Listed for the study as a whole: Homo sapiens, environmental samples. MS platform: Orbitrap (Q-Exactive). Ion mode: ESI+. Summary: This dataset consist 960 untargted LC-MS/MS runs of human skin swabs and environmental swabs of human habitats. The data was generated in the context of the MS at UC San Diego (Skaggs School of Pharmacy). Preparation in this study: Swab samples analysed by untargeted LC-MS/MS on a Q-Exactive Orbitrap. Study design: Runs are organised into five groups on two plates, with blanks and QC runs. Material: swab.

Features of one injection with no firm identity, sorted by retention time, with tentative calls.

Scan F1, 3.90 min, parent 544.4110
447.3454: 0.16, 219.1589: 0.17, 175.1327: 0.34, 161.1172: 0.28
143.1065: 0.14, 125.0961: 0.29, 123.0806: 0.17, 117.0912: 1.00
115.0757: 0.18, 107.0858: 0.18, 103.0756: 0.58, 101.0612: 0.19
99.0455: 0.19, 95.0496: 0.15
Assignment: Fragments with one fitting formula: 161.1172 C8H17O3+, 143.1065 C8H15O2+, 117.0912 C6H13O2+, 115.0757 C6H11O2+, 107.0858 C8H11+, 103.0756 C5H11O2+, 95.0496 C6H7O+. Tentative formulas, best first: C32H54N3O4+ (score 0.15, explains 79%). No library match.

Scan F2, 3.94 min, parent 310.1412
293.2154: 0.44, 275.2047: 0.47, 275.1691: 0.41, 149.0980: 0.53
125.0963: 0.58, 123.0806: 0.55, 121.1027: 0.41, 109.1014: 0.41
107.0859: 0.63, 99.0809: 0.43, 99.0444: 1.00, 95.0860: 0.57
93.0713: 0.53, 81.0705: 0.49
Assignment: Fragments with one fitting formula: 109.1014 C8H13+, 107.0859 C8H11+, 99.0809 C6H11O+, 99.0444 C5H7O2+, 95.0860 C7H11+. No formula scored well. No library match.

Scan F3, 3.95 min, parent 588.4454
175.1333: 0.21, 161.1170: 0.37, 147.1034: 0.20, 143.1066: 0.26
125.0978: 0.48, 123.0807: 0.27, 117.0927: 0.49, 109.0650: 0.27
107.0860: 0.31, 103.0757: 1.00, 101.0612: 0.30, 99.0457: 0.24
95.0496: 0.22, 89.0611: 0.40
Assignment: Fragments with one fitting formula: 161.1170 C8H17O3+, 143.1066 C8H15O2+, 109.0650 C7H9O+, 107.0860 C8H11+, 103.0757 C5H11O2+, 95.0496 C6H7O+. No formula scored well. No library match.

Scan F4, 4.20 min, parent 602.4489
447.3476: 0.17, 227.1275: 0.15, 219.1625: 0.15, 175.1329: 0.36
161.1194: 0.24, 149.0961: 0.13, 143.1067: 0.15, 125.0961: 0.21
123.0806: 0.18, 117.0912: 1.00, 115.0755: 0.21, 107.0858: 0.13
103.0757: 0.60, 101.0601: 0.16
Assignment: The ion is C29H64NO11+. This scan alone may not settle the call. Estimated probability 0.94.
Fragment ions: 101.0601: C5H9O2+; 103.0757: C5H11O2+; 107.0858: C8H11+; 115.0755: C6H11O2+; 117.0912: C6H13O2+; 143.1067: C8H15O2+; 149.0961: C10H13O+; 161.1194: C11H15N+•; 175.1329: C9H19O3+; 219.1625: C14H21NO+•; 227.1275: C12H19O4+

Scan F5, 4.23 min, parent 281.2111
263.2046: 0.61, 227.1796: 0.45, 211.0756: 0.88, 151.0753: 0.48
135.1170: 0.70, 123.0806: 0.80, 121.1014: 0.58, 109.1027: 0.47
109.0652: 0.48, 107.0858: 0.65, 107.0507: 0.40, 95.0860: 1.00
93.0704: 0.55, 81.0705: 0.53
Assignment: C17H29O3+; most likely C17H28O3 as [M+H]+. No structure assigned. Estimated probability 0.84.
Fragment ions: 81.0705: C6H9+; 93.0704: C7H9+; 95.0860: C7H11+; 107.0858: C8H11+; 109.0652: C7H9O+; 135.1170: C10H15+; 151.0753: C9H11O2+; 227.1796: C17H23+ (3 H2O lost)

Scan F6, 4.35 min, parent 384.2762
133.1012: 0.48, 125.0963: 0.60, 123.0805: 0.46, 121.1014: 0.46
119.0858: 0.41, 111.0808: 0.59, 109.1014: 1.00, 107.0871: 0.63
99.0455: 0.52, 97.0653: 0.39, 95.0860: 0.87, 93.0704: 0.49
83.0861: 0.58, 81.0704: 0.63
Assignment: Fragments with one fitting formula: 133.1012 C10H13+, 119.0858 C9H11+, 111.0808 C7H11O+, 109.1014 C8H13+, 95.0860 C7H11+. No formula scored well. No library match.

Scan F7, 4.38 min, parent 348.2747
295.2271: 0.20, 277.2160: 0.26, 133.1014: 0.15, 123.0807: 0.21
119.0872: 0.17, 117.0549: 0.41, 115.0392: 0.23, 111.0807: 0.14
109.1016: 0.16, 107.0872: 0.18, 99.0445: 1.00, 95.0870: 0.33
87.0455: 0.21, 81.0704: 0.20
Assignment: C18H38NO5+; most likely C18H34O5 as [M+NH4]+. No structure assigned. Estimated probability 0.78.
Fragment ions: 81.0704: C6H9+; 99.0445: C5H7O2+; 109.1016: C8H13+; 111.0807: C7H11O+; 115.0392: C5H7O3+; 117.0549: C5H9O3+; 133.1014: C10H13+; 277.2160: C18H29O2+ (H9NO3 lost); 295.2271: C18H31O3+ (2 H2O + NH3 lost)

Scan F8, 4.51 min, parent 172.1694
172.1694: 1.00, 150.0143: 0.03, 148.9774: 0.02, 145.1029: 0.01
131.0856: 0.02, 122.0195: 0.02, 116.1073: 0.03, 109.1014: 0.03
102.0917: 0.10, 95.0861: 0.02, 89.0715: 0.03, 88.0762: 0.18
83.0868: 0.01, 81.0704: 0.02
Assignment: C10H22NO+; most likely C10H21NO as [M+H]+. No structure assigned. This scan alone may not settle the call. Estimated probability 0.79.
Fragment ions: 81.0704: C6H9+ (C4H13NO lost); 88.0762: C4H10NO+ (C6H12 lost); 95.0861: C7H11+ (C3H11NO lost); 102.0917: C5H12NO+ (C5H10 lost); 109.1014: C8H13+ (C2H9NO lost); 116.1073: C6H14NO+ (C4H8 lost); 172.1694: precursor

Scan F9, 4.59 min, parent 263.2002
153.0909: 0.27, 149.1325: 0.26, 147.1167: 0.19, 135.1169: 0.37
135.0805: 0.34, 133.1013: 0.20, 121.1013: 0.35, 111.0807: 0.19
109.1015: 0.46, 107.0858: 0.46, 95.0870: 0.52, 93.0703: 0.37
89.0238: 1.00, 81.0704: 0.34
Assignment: Fragments with one fitting formula: 149.1325 C11H17+, 147.1167 C11H15+, 135.1169 C10H15+, 133.1013 C10H13+, 111.0807 C7H11O+, 109.1015 C8H13+, 107.0858 C8H11+, 93.0703 C7H9+. No formula scored well. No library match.

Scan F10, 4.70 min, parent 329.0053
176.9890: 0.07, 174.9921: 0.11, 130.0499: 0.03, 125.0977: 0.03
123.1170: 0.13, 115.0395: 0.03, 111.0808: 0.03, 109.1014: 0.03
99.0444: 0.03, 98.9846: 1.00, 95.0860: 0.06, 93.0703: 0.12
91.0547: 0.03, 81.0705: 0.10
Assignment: Fragments with one fitting formula: 123.1170 C9H15+, 95.0860 C7H11+, 93.0703 C7H9+. No formula scored well. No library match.

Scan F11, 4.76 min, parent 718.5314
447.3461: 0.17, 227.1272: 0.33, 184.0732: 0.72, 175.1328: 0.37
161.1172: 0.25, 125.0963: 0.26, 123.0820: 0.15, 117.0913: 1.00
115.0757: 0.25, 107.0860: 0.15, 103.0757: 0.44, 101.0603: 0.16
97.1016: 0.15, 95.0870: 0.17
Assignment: Fragments with one fitting formula: 161.1172 C8H17O3+, 117.0913 C6H13O2+, 115.0757 C6H11O2+, 107.0860 C8H11+, 103.0757 C5H11O2+, 97.1016 C7H13+. No formula scored well. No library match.

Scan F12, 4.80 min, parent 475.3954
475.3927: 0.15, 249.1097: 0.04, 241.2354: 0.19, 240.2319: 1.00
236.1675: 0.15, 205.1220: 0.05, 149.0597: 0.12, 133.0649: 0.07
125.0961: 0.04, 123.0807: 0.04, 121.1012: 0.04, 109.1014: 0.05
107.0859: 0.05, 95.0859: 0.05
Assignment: Fragments with one fitting formula: 107.0859 C8H11+, 95.0859 C7H11+. No formula scored well. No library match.

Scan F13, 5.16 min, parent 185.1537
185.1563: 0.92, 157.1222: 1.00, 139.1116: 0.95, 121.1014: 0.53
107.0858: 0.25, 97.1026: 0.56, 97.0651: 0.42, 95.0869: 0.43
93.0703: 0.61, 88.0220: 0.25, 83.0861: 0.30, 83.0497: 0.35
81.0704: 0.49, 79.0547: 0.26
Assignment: Precursor loses C2H4 to 157.1222, C2H6O to 139.1116. Tentative formulas, best first: C11H21O2+ (score 0.51, explains 50%). Assuming C11H21O2+: main product ions: 157.1222 C9H17O2+, 139.1116 C9H15O+, 107.0858 C8H11+, 97.0651 C6H9O+, 93.0703 C7H9+, 83.0861 C6H11+, 83.0497 C5H7O+, 81.0704 C6H9+, 79.0547 C6H7+. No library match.

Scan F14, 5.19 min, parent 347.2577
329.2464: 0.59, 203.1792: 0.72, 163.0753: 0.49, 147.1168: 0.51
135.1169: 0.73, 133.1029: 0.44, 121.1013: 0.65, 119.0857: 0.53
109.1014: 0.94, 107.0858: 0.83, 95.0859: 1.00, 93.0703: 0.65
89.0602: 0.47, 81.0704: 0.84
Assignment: Precursor loses H2O to 329.2464. Fragments with one fitting formula: 147.1168 C11H15+, 135.1169 C10H15+, 119.0857 C9H11+, 109.1014 C8H13+, 107.0858 C8H11+, 95.0859 C7H11+, 93.0703 C7H9+, 89.0602 C4H9O2+. No formula scored well. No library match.

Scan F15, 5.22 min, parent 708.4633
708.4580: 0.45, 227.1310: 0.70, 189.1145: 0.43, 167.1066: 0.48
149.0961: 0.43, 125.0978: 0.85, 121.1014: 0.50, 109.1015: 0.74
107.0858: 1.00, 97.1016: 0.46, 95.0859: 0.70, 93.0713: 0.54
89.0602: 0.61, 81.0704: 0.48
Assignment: Fragments with one fitting formula: 149.0961 C10H13O+, 109.1015 C8H13+, 107.0858 C8H11+, 97.1016 C7H13+, 95.0859 C7H11+, 89.0602 C4H9O2+. No formula scored well. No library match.

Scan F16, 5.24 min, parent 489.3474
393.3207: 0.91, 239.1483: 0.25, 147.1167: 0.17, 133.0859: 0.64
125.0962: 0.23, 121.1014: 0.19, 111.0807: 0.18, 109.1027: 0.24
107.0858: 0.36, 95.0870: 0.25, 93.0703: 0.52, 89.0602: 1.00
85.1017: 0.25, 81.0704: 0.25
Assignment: Fragments with one fitting formula: 147.1167 C11H15+, 133.0859 C6H13O3+, 111.0807 C7H11O+, 107.0858 C8H11+, 93.0703 C7H9+, 89.0602 C4H9O2+, 85.1017 C6H13+. No formula scored well. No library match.

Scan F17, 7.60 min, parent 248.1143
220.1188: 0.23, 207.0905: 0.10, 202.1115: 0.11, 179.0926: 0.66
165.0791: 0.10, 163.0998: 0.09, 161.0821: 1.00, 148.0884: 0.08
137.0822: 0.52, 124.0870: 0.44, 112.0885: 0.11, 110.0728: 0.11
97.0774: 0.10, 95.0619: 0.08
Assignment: Ion formula probably C11H14N5O2+. Estimated probability 0.61.
Fragment ions: 124.0870: C6H10N3+; 137.0822: C6H9N4+; 161.0821: C8H9N4+ (C3H5NO2 lost); 165.0791: C9H11NO2+•; 179.0926: C8H11N4O+ (C3H3NO lost); 220.1188: C10H14N5O+ (CO lost)
